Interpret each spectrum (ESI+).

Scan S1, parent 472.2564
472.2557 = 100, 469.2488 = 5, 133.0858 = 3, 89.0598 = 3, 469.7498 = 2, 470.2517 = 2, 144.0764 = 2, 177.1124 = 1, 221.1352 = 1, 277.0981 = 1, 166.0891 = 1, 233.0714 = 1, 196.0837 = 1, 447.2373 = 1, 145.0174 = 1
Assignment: Fragments with one fitting formula: 144.0764 C5H10N3O2+, 133.0858 C6H13O3+, 89.0598 C4H9O2+. Commonly read as 133.0858 (polyethylene glycol unit), 89.0598 (polyethylene glycol unit), though other structures fit. Eluted at 3.9 min.

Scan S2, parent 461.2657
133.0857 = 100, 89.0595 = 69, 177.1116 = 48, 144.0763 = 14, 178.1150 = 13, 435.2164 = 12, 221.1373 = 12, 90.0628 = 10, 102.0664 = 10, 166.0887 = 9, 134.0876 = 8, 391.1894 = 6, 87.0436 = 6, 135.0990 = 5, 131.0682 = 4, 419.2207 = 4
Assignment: Fragments with one fitting formula: 144.0763 C5H10N3O2+, 133.0857 C6H13O3+, 102.0664 C3H8N3O+, 89.0595 C4H9O2+, 87.0436 C4H7O2+. Commonly read as 133.0857 (polyethylene glycol unit), 89.0595 (polyethylene glycol unit), though other structures fit. Eluted at 3.9 min.

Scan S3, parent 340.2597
100.1119 = 100 = C6H14N+, 182.1538 = 94 = C11H20NO+ (loss of C7H14N2O2), 210.1490 = 49 = C12H20NO2+ (loss of C6H14N2O), 209.1651 = 37 = C12H21N2O+ (loss of C6H13NO2), 213.1778 = 31, 227.1759 = 29 = C12H23N2O2+ (loss of C6H11NO), 141.1145 = 27, 199.1802 = 21 = C11H23N2O+ (loss of C7H11NO2), 326.2798 = 16, 183.1574 = 14, 111.0437 = 12 = C6H7O2+, 226.1912 = 11 = C12H24N3O+ (loss of C6H10O2), 83.0854 = 11 = C6H11+, 110.0597 = 9 = C6H8NO+, 128.0703 = 8 = C6H10NO2+, 100.0759 = 8 = C5H10NO+, 101.1150 = 7, 172.1570 = 6, 211.1522 = 6, 308.2333 = 6 = C17H30N3O2+ (loss of CH4O), 140.0709 = 5 = C7H10NO2+, 155.1120 = 5, 309.2191 = 5, 126.0916 = 5 = C7H12NO+, 117.1383 = 5 = C6H17N2+, 82.0658 = 4 = C5H8N+, 83.0491 = 3, 139.0857 = 3, 112.0767 = 3, 166.1593 = 3, 228.1779 = 3
Assignment: Tentative composition C18H34N3O3+. Eluted at 4.0 min.
Candidates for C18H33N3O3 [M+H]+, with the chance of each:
  O=C1CCCCCNC(=O)CCCCC(=O)NCCCCCCN1 (in silico) 23%
  not listed 77%

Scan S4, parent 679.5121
679.5120 = 100 = C36H67N6O6+ (precursor), 661.5020 = 17 = C36H65N6O5+ (loss of H2O), 210.1492 = 9 = C12H20NO2+, 209.1659 = 8, 662.5045 = 7, 336.2292 = 5, 435.3342 = 5 = C26H45NO4+•, 326.2801 = 4 = C18H36N3O2+, 452.3595 = 3 = C24H46N5O3+, 552.4496 = 3, 436.3235 = 2, 309.2546 = 2, 100.1119 = 2 = C6H14N+, 453.3517 = 2, 337.2210 = 2, 228.1591 = 2 = C12H22NO3+, 211.1528 = 1, 226.1902 = 1 = C12H24N3O+, 182.1534 = 1 = C11H20NO+, 562.3983 = 1, 663.5073 = 1, 227.1755 = 1 = C12H23N2O2+, 553.4511 = 1, 343.3082 = 1, 437.3270 = 1, 454.3423 = 1, 643.4915 = 1 = C36H63N6O4+ (loss of 2 H2O), 327.2842 = 1, 534.4391 = 1, 310.2610 = 1, 563.4043 = 1
Assignment: [M+H]+ of C36H66N6O6; best candidate, uncertain: O=C1CCCCC(=O)NCCCCCCNC(=O)CCCCC(=O)NCCCCCCNC(=O)CCCCC(=O)NCCCCCCN1. Eluted at 4.0 min.
Candidates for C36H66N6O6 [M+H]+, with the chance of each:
  O=C1CCCCC(=O)NCCCCCCNC(=O)CCCCC(=O)NCCCCCCNC(=O)CCCCC(=O)NCCCCCCN1 60%
  not listed 40%

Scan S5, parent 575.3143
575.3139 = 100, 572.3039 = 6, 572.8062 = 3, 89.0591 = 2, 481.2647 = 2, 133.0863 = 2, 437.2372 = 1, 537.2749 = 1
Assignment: Fragments with one fitting formula: 133.0863 C6H13O3+, 89.0591 C4H9O2+. Commonly read as 133.0863 (polyethylene glycol unit), 89.0591 (polyethylene glycol unit), though other structures fit. Eluted at 4.0 min.

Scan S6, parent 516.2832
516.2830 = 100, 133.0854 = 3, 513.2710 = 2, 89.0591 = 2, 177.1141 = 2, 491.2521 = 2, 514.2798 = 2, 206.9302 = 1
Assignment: Tentative composition C22H46NO10S+. A better scan would help confirm this. Eluted at 4.0 min.

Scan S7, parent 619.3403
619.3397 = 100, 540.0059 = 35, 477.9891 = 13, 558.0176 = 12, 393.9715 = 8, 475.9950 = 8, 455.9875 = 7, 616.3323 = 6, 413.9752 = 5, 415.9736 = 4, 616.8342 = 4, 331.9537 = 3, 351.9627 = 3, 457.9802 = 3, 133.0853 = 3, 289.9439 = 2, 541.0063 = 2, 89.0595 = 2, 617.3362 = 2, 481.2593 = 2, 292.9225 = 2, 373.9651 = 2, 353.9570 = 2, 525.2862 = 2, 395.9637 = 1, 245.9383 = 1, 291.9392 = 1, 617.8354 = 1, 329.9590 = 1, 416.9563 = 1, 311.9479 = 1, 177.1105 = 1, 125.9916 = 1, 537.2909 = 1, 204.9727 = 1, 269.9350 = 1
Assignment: Fragments with one fitting formula: 133.0853 C6H13O3+, 89.0595 C4H9O2+. Eluted at 4.1 min.

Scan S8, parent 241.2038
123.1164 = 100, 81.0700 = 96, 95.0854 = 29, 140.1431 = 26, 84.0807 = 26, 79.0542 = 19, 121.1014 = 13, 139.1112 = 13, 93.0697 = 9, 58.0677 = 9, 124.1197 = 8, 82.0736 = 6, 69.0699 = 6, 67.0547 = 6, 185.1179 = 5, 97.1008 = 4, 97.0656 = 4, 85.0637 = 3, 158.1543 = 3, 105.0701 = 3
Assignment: Fragments with one fitting formula: 140.1431 C9H18N+, 84.0807 C5H10N+. Commonly read as 84.0807 (lysine or pipecolate immonium), though other structures fit. Eluted at 4.1 min.

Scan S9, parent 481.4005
481.4004 = 100 = C28H53N2O4+ (precursor), 140.1430 = 42 = C9H18N+, 342.2641 = 19 = C19H36NO4+ (loss of C9H17N), 123.1172 = 10 = C9H15+, 343.2685 = 5, 141.1476 = 4, 81.0684 = 2, 84.0802 = 2 = C5H10N+, 124.1197 = 2, 464.3734 = 1
Assignment: [M+H]+ of C28H52N2O4; best candidate, uncertain: Bis(2,2,6,6-tetramethyl-4-piperidyl)sebacate, CC1(C)CC(OC(=O)CCCCCCCCC(=O)OC2CC(C)(C)NC(C)(C)C2)CC(C)(C)N1. Class: Fatty Acyls. Eluted at 4.1 min.
Candidates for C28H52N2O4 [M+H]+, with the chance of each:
  Bis(2,2,6,6-tetramethyl-4-piperidyl)sebacate, CC1(C)CC(OC(=O)CCCCCCCCC(=O)OC2CC(C)(C)NC(C)(C)C2)CC(C)(C)N1 66%
  CCCCCCCC(C(=O)OC1CC(C)(C)NC(C)(C)C1)C(=O)OC1CC(C)(C)NC(C)(C)C1 4%
  not listed 30%

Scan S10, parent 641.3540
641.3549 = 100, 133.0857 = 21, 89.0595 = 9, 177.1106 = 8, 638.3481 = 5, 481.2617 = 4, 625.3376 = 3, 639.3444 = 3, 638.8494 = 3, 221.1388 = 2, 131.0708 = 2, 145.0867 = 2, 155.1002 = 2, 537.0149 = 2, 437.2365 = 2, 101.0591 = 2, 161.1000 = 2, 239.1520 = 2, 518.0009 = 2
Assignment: Fragments with one fitting formula: 133.0857 C6H13O3+, 89.0595 C4H9O2+. Commonly read as 133.0857 (polyethylene glycol unit), 89.0595 (polyethylene glycol unit), though other structures fit. Eluted at 4.1 min.

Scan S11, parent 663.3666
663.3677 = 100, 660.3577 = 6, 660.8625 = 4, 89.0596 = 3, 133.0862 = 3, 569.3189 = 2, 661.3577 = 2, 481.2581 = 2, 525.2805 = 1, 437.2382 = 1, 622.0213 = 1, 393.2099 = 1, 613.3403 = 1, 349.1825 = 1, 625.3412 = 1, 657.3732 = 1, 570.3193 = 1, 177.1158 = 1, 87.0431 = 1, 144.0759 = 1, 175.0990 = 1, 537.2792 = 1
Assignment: Fragments with one fitting formula: 133.0862 C6H13O3+, 89.0596 C4H9O2+. Commonly read as 133.0862 (polyethylene glycol unit), 89.0596 (polyethylene glycol unit), though other structures fit. Eluted at 4.1 min.

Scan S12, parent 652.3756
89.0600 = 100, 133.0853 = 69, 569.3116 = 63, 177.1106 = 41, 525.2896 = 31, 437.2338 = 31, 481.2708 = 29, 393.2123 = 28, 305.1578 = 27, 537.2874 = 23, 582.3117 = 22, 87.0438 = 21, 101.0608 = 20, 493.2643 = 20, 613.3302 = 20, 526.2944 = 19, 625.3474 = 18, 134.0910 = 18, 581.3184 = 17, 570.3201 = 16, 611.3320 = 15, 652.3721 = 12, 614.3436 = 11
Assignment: Fragments with one fitting formula: 89.0600 C4H9O2+, 87.0438 C4H7O2+. Commonly read as 89.0600 (polyethylene glycol unit), though other structures fit. Eluted at 4.1 min.

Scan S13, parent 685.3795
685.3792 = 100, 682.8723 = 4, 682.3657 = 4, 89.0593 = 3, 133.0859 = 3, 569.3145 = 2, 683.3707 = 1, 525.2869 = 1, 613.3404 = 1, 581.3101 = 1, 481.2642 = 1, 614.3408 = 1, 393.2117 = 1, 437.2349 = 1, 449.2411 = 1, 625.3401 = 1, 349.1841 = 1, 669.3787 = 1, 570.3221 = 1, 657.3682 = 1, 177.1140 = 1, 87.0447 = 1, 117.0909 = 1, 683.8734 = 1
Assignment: Fragments with one fitting formula: 133.0859 C6H13O3+, 117.0909 C6H13O2+, 89.0593 C4H9O2+. Commonly read as 133.0859 (polyethylene glycol unit), 89.0593 (polyethylene glycol unit), though other structures fit. Eluted at 4.2 min.

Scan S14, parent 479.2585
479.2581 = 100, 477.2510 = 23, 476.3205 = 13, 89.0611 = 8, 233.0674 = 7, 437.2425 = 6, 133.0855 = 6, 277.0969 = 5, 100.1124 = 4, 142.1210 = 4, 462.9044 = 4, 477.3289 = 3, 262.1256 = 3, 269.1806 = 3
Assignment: Fragments with one fitting formula: 133.0855 C6H13O3+, 100.1124 C6H14N+. Commonly read as 133.0855 (polyethylene glycol unit), though other structures fit. Eluted at 4.2 min.

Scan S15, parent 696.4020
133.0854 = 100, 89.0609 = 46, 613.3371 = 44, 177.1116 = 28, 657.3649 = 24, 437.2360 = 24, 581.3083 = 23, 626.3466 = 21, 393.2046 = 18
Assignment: Ion formula C29H62NO17+; adduct and structure open. A better scan would help confirm this. Eluted at 4.2 min.

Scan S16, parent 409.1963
185.1147 = 100 = C8H18NaO3+, 409.1961 = 92 = C16H35NaO8P+ (precursor), 265.0813 = 83 = C8H19NaO6P+ (loss of C8H16O2), 247.0705 = 18 = C8H17NaO5P+ (loss of C8H18O3), 146.9815 = 18 = C2H5NaO4P+, 191.0079 = 14 = C4H9NaO5P+, 321.1442 = 10 = C12H27NaO6P+ (loss of C4H8O2), 186.1187 = 9, 266.0848 = 8
Assignment: [M+Na]+ of C16H35O8P; best candidate, uncertain: bis[2-(2-butoxyethoxy)ethyl] hydrogen phosphate, CCCCOCCOCCOP(=O)(O)OCCOCCOCCCC. Eluted at 4.4 min.
Candidates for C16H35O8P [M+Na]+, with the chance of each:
  bis[2-(2-butoxyethoxy)ethyl] hydrogen phosphate, CCCCOCCOCCOP(=O)(O)OCCOCCOCCCC 69%
  not listed 31%

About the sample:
Source given for the study: Marine Sediment
Mass spectrometer: impact
Extract: 50% methanol
Method: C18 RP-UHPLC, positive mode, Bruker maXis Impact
Material: marine reef sediment
Data set: SEED Sediment Samples Dec 2018
